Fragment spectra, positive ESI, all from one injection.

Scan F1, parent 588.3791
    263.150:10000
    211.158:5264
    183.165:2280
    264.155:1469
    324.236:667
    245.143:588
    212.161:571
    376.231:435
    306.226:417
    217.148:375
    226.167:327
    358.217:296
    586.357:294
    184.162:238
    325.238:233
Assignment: Likely formula C31H49N5O6 ([M+H]+, ion C31H50N5O6+). This scan alone may not settle the call. Estimated probability 0.78. RT 4.1 min.
Peaks: m/z 245.143 C13H17N4O+; m/z 324.236 C22H30NO+

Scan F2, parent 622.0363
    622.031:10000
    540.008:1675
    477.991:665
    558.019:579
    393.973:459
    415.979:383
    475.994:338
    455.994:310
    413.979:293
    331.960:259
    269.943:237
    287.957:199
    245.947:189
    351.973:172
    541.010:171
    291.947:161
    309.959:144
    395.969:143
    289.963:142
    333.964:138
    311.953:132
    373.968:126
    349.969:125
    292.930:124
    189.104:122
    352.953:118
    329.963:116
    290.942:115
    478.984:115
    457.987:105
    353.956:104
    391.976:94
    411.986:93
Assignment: Likely inorganic or metal-containing ion. Estimated probability 0.80. RT 4.8 min.

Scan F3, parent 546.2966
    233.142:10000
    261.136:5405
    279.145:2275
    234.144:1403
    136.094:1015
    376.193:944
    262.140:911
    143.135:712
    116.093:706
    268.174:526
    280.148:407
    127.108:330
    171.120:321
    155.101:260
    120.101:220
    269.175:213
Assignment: Tentatively CC(N)C(=O)NC(C(=O)N1CCCC1C(=O)NC(Cc1ccc(O)cc1)C(=O)N1CCCC1C(=O)O)C(C)C or a related isomer (C27H39N5O7, [M+H]+). Likely class: Polypeptides. This scan alone may not settle the call. Estimated probability 0.51. RT 2.7 min.
Peaks: m/z 268.174 C11H26NO6+; m/z 376.193 C24H26NO3+ (C3H14N4O4 lost)
Ranked candidates for C27H39N5O7 [M+H]+: CC(N)C(=O)NC(C(=O)N1CCCC1C(=O)NC(Cc1ccc(O)cc1)C(=O)N1CCCC1C(=O)O)C(C)C, p=0.26; not listed, p=0.74

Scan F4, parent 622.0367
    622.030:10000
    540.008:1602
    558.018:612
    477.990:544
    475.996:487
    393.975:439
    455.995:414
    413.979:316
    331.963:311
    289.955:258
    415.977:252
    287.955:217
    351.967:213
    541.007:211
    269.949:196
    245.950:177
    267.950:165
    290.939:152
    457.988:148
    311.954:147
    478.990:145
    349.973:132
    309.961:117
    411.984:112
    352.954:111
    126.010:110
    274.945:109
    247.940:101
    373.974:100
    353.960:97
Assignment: Likely inorganic or metal-containing ion. Estimated probability 0.80. RT 5.5 min.

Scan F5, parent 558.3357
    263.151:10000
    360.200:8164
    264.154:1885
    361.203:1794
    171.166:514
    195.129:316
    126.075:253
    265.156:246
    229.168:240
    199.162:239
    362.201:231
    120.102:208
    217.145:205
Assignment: Tentatively CC(C)C(N)C(=O)NC(C(=O)N1CCCC1C(=O)N1CCCC1C(=O)NC(Cc1ccccc1)C(=O)O)C(C)C or a related isomer (C29H43N5O6, [M+H]+). Likely class: Polypeptides. This scan alone may not settle the call. Estimated probability 0.67. RT 3.3 min.
Ranked candidates for C29H43N5O6 [M+H]+: CC(C)C(N)C(=O)NC(C(=O)N1CCCC1C(=O)N1CCCC1C(=O)NC(Cc1ccccc1)C(=O)O)C(C)C, p=0.67; not listed, p=0.33

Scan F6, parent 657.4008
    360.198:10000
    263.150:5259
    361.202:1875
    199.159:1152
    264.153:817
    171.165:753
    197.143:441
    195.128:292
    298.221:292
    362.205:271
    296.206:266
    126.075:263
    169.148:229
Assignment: Likely CC(C)C(N)C(=O)NC(C(=O)NC(C(=O)N1CCCC1C(=O)N1CCCC1C(=O)NC(Cc1ccccc1)C(=O)O)C(C)C)C(C)C or a close isomer (C34H52N6O7, [M+H]+). Estimated probability 0.76. RT 3.6 min.
Peaks: m/z 360.198 C24H26NO2+
Ranked candidates for C34H52N6O7 [M+H]+: CC(C)C(N)C(=O)NC(C(=O)NC(C(=O)N1CCCC1C(=O)N1CCCC1C(=O)NC(Cc1ccccc1)C(=O)O)C(C)C)C(C)C, p=0.76; not listed, p=0.24

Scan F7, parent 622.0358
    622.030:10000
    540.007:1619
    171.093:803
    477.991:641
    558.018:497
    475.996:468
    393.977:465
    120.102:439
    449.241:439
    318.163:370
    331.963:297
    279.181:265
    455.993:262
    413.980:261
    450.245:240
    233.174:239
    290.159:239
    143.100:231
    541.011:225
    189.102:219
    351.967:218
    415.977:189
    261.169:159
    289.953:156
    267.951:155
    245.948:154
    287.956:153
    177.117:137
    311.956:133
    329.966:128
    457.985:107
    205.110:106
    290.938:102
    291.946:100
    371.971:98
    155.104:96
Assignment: Likely inorganic or metal-containing ion. This scan alone may not settle the call. Estimated probability 0.63. RT 3.7 min.

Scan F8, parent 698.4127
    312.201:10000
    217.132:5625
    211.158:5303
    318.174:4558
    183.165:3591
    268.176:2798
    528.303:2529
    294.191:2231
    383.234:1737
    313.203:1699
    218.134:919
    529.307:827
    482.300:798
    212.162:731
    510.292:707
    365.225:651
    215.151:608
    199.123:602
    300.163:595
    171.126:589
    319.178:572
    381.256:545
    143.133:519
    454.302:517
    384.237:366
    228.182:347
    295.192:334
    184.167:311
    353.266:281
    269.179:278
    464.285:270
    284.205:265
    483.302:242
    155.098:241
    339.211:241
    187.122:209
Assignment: Likely formula C32H55N7O10 ([M+H]+, ion C32H56N7O10+). This scan alone may not settle the call. Estimated probability 0.89. RT 2.5 min.
Peaks: m/z 171.126 C7H15N4O+; m/z 199.123 C13H15N2+; m/z 215.151 C9H19N4O2+; m/z 217.132 C8H17N4O3+

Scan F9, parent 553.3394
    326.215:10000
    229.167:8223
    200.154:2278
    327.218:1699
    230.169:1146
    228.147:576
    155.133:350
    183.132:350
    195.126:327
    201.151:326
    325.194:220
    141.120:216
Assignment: Ion formula probably C26H45N6O7+. This scan alone may not settle the call. Estimated probability 0.73. RT 3.1 min.
Peaks: m/z 228.147 C9H18N5O2+; m/z 229.167 C10H21N4O2+; m/z 326.215 C21H28NO2+

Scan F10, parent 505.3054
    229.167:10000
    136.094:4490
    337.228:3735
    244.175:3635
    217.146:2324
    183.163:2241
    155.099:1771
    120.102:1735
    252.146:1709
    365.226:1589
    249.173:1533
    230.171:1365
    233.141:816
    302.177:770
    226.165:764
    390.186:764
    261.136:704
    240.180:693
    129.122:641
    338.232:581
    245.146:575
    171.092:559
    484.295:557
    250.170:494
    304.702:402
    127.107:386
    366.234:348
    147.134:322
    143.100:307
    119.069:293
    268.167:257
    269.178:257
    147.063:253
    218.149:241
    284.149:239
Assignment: Likely formula C26H40N4O6 ([M+H]+, ion C26H41N4O6+). This scan alone may not settle the call. Estimated probability 0.76. RT 3.2 min.
Peaks: m/z 120.102 C5H14NO2+; m/z 171.092 C11H11N2+; m/z 183.163 C9H19N4+; m/z 229.167 C10H21N4O2+; m/z 252.146 C10H22NO6+; m/z 302.177 C18H24NO3+; m/z 365.226 C23H29N2O2+ (C3H12N2O4 lost)

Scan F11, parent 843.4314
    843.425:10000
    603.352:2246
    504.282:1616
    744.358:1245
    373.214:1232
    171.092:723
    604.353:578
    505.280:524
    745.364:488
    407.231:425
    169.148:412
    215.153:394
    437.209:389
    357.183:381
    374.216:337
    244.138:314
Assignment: Likely formula C38H60N8O12 ([M+Na]+, ion C38H60N8NaO12+). This ion alone may not settle the call. Estimated probability 0.77. RT 3.4 min.
Peaks: m/z 171.092 C11H11N2+; m/z 843.425 C38H60N8NaO12+ precursor

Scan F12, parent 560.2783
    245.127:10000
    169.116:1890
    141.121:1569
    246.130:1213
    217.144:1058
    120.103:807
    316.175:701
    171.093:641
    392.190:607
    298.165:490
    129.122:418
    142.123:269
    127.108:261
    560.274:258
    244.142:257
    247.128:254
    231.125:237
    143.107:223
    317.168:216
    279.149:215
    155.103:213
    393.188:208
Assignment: Tentatively CC(N)C(=O)N1CCCC1C(=O)NC(Cc1ccccc1)C(=O)N1CCCC1C(=O)NC(CCC(=O)O)C(=O)O or a related isomer (C27H37N5O8, [M+H]+). This scan alone may not settle the call. Estimated probability 0.64. RT 2.7 min.
Peaks: m/z 120.103 C5H14NO2+; m/z 171.093 C11H11N2+; m/z 392.190 C24H26NO4+ (C3H12N4O4 lost); m/z 560.274 C27H38N5O8+ precursor
Ranked candidates for C27H37N5O8 [M+H]+: CC(N)C(=O)N1CCCC1C(=O)NC(Cc1ccccc1)C(=O)N1CCCC1C(=O)NC(CCC(=O)O)C(=O)O, p=0.64; not listed, p=0.36

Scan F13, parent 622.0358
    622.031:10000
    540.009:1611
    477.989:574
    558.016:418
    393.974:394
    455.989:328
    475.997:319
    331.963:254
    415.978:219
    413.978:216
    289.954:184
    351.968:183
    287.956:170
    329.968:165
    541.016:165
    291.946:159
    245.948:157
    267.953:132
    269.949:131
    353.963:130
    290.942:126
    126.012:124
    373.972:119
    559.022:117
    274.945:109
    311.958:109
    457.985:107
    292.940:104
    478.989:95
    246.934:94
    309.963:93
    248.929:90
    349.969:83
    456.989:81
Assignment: Likely inorganic or metal-containing ion. Estimated probability 0.80. RT 4.2 min.

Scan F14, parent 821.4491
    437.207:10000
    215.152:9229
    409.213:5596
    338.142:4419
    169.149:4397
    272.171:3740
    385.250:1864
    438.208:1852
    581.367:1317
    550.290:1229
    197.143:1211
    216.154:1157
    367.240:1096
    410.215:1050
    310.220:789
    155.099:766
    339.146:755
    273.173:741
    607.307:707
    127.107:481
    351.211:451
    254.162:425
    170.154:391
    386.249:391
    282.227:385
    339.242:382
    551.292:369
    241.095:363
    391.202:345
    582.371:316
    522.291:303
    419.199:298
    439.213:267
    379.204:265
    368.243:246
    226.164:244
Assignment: Likely formula C38H60N8O12 ([M+H]+, ion C38H61N8O12+). This scan alone may not settle the call. Estimated probability 0.76. RT 3.5 min.
Peaks: m/z 215.152 C9H19N4O2+
Ranked candidates for C38H60N8O12 [M+H]+: CC(C)CC(NC(=O)C(NC(=O)C1CCCN1C(=O)C(CCC(=O)O)NC(=O)C1CCC(=O)N1)C(C)C)C(=O)NCC(=O)N1CCCC1C(=O)NC(C(=O)O)C(C)C (in silico), p=0.14; not listed, p=0.86

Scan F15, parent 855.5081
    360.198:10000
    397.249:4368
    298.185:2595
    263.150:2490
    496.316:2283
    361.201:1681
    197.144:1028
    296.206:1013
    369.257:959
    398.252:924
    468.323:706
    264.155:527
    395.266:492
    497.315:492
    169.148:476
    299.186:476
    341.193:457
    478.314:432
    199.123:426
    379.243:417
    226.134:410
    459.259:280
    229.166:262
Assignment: Ion formula probably C43H67N8O10+. This scan alone may not settle the call. Estimated probability 0.67. RT 3.9 min.
Peaks: m/z 199.123 C13H15N2+; m/z 226.134 C14H16N3+
Ranked candidates for C43H66N8O10 [M+H]+: CC(C)C(NC(=O)C(NC(=O)C1CCCN1C(=O)C(N)C(C)O)C(C)C)C(=O)NC(C(=O)N1CCCC1C(=O)N1CCCC1C(=O)NC(Cc1ccccc1)C(=O)O)C(C)C, p=0.10; not listed, p=0.90

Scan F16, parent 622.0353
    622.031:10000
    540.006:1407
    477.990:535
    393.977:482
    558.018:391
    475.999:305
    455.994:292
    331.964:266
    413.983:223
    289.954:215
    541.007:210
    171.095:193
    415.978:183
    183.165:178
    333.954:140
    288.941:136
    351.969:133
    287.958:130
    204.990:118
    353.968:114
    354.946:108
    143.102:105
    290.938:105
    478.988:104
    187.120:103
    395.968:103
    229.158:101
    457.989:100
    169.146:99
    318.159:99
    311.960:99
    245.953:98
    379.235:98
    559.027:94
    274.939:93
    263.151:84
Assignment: Likely inorganic or metal-containing ion. This scan alone may not settle the call. Estimated probability 0.65. RT 3.0 min.

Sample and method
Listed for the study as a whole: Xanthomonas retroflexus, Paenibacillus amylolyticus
Acquired on: microTOF LC
This injection: medium: 50% tryptic soy agar; time: 48 h; extract: pooled methanol, butanol and ethyl acetate
Dataset: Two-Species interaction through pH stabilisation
